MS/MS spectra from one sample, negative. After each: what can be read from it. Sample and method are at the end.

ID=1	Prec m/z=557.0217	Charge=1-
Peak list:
96.9589,999 = HO4S-
477.0645,446
241.0022,384
272.9745,312
446.0461,191 = C17H18O12S-•
205.0437,185
235.0548,163
204.0358,134 = C3H10NO9-
95.9510,121
259.0131,93
79.9561,81
57.9743,80 = CNS-
187.0333,53 = C6H7N2O5-
170.0483,53 = C4H12NO4S-
256.9977,48
274.9897,45
429.0451,39
447.0526,36
155.0605,36
-> Best ion formula, uncertain: C17H21N2O13S3-. Confidence 0.62. Eluted at 5.3 min. Collision energy 30.
Structure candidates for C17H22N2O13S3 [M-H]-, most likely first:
COn1cc(CC(=NOS(=O)(=O)O)SC2OC(CO)C(O)C(OS(=O)(=O)O)C2O)c2ccccc21 (in silico), p=0.15
something else, p=0.85

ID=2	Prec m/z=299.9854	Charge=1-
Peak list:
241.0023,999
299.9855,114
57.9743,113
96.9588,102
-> Best ion formula, uncertain: C7H10NO8S2-. Eluted at 5.3 min. Collision energy 30.

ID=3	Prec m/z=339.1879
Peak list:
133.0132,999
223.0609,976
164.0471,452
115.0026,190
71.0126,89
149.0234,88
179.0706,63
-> Small ions: 115.0026 C4H3O4-, 71.0126 C3H3O2-. Eluted at 5.5 min. Collision energy 30.

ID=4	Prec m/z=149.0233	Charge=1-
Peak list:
121.0284,999 = C7H5O2-
149.0238,237 = C8H5O3- precursor
93.0333,82 = C6H5O-
65.0019,29
-> Best ion formula, uncertain: C8H5O3-. Confidence 0.90. Eluted at 5.5 min. Collision energy 30.

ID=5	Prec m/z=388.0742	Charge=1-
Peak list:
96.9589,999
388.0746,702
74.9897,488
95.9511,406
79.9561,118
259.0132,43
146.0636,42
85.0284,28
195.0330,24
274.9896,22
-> Candidate ion formulas, none certain: C12H22NO9S2-, score 0.42. Eluted at 5.5 min. Collision energy 30.

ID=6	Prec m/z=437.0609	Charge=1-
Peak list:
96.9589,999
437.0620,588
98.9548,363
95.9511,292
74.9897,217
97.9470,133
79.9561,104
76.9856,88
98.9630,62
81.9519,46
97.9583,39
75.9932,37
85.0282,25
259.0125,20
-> Reads as inorganic or metal-containing ion. Confidence 0.80. Eluted at 5.5 min. Collision energy 30.

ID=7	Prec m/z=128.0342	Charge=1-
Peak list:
128.0342,999 = C5H6NO3- precursor
82.0286,18 = C4H4NO-
57.8936,7
-> The ion is C5H6NO3-. Confidence 0.91. Eluted at 5.5 min. Collision energy 30.

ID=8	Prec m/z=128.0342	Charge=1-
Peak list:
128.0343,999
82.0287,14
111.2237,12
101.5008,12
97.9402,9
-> Best ion formula, uncertain: C5H6NO3-. This scan alone may not settle the call. Eluted at 5.6 min. Collision energy 30.

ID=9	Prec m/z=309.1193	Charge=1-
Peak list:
219.1331,999
71.0125,627 = C3H3O2-
89.0234,573 = C3H5O3-
59.0125,521 = C2H3O2-
101.0233,414 = C4H5O3-
154.0750,299
85.0862,289
227.2896,285
224.0888,274
53.0434,256
-> Best ion formula, uncertain: C12H21O9-. Confidence 0.72. Eluted at 5.6 min. Collision energy 30.
Structure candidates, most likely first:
CC1OC(OC2C(O)C(O)OC(CO)C2O)C(O)CC1O as [M-H]-, p=0.26
COC1C(O)OC(COC2OC(CO)C(O)C2O)C1OC as [M-H]-, p=0.07
CC(=CCOC1OC(CO)C(O)C(O)C1O)CO as [M+HCOO]-, p=0.05
something else, p=0.62

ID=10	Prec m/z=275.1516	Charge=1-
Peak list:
119.0491,999 = C8H7O-
275.1516,403 = C14H19N4O2- precursor
233.1290,198 = C13H17N2O2-
175.0242,37
-> [M-H]- of C14H20N4O2, probably Coumaroyl agmatine, NC(N)=NCCCCNC(=O)C=Cc1ccc(O)cc1. Class: Cinnamic acids and derivatives. Confidence 0.76. Eluted at 5.6 min. Collision energy 30.
Structure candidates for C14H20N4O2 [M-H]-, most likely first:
Coumaroyl agmatine, NC(N)=NCCCCNC(=O)C=Cc1ccc(O)cc1, p=0.76
something else, p=0.24

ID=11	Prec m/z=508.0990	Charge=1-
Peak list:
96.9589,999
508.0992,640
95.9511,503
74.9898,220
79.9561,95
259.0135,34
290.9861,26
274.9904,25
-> Unassigned. Eluted at 5.7 min. Collision energy 30.

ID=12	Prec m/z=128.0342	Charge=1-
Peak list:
128.0342,999 = C5H6NO3- precursor
82.0284,28 = C4H4NO-
63.9422,6
-> The ion is C5H6NO3-. This scan alone may not settle the call. Confidence 0.90. Eluted at 5.7 min. Collision energy 30.

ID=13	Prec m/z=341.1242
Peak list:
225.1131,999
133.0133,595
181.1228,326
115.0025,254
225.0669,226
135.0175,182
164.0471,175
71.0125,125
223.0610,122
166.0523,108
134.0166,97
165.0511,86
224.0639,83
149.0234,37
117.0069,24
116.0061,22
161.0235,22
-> Likely formula C16H22O8 ([M-H]-, ion C16H21O8-). Eluted at 5.7 min. Collision energy 30.

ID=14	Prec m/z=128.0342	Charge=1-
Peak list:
128.0343,999 = C5H6NO3- precursor
82.0286,12 = C4H4NO-
89.6492,11
-> The ion is C5H6NO3-. This scan alone may not settle the call. Confidence 0.95. Eluted at 5.7 min. Collision energy 30.

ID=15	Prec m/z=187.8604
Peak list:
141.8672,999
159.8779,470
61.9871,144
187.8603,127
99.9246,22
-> Reads as inorganic or metal-containing ion. Confidence 0.80. Eluted at 5.7 min. Collision energy 30.

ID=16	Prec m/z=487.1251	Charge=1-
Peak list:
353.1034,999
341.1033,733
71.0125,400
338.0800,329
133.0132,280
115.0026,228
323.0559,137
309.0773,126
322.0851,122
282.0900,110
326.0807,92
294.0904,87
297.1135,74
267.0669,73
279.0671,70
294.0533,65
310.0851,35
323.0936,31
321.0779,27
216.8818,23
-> The ion is C24H23O11-. Eluted at 5.8 min. Collision energy 30.

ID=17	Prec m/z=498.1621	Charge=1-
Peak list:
186.0555,999 = C11H8NO2-
59.0125,658 = C2H3O2-
448.1259,613
71.0126,501 = C3H3O2-
116.0494,453 = C8H6N-
89.0231,422 = C3H5O3-
226.0508,422
101.9947,392
101.0232,361 = C4H5O3-
115.0025,336 = C4H3O4-
204.0661,334 = C11H10NO3-
439.1490,298
188.0712,294 = C11H10NO2-
337.0778,280 = C15H15NO8-•
185.0478,257 = C11H7NO2-•
113.0232,241 = C5H5O3-
119.0338,236 = C4H7O4-
179.0556,201 = C6H11O6-
234.0771,199
158.0600,196 = C10H8NO-
309.0833,154 = C14H15NO7-•
202.0501,150 = C11H8NO3-
221.0664,137 = C8H13O7-
156.0446,136 = C10H6NO-
498.1603,135 = C22H28NO12- precursor
87.0075,133 = C3H3O3-
161.0444,126 = C6H9O5-
170.0606,125 = C11H8NO-
-> Likely formula C22H29NO12 ([M-H]-, ion C22H28NO12-). Confidence 0.84. Eluted at 5.8 min. Collision energy 30.
Structure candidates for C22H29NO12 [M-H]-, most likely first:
COn1cc(CC2(O)C(=O)OC(C(CO)OC3OC(CO)C(O)C(O)C3O)C2O)c2ccccc21, p=0.14
O=C1OC(C(OC2OC(CO)C(O)C(O)C2O)C(O)CO)C(O)C1(O)Cc1c[nH]c2ccccc12 (in silico), p=0.04
something else, p=0.82

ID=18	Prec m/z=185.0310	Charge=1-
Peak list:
97.0032,999 = C3HN2O2-
142.0248,766 = C4H4N3O3-
114.0297,403 = C3H4N3O2-
140.0092,304 = C4H2N3O3-
99.0188,211 = C3H3N2O2-
71.0239,116 = C2H3N2O-
69.0084,48 = C2HN2O-
-> Best ion formula, uncertain: C5H5N4O4-. Confidence 0.80. Eluted at 5.8 min. Collision energy 30.

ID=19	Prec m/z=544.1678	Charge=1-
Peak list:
448.1252,999
186.0555,994 = C11H8NO2-
498.1610,803 = C22H28NO12-
59.0125,619 = C2H3O2-
439.1487,484
89.0232,442 = C3H5O3-
71.0126,403 = C3H3O2-
234.0772,393
221.0689,360 = C11H11NO4-•
115.0024,358 = C4H3O4-
337.0780,357 = C15H15NO8-•
188.0714,318 = C11H10NO2-
101.0231,309 = C4H5O3-
113.0229,200 = C5H5O3-
101.9946,191
116.0499,183 = C8H6N-
226.0512,178
119.0339,175 = C4H7O4-
179.0558,164 = C6H11O6-
185.0471,158 = C11H7NO2-•
204.0664,157
309.0834,125 = C14H15NO7-•
170.0602,122 = C11H8NO-
99.0072,99 = C4H3O3-
87.0073,91 = C3H3O3-
332.9659,90
202.0507,89 = C11H8NO3-
69.9889,87
-> Best ion formula, uncertain: C23H30NO14-. Confidence 0.56. Eluted at 5.8 min. Collision energy 30.

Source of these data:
Sample origin: Arabidopsis thaliana
Mass spectrometer: Thermo Q Exactive HF hybrid Orbitrap
Sample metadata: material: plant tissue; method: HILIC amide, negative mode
Project: Arabidopsis Nit1 knockout metabolomics
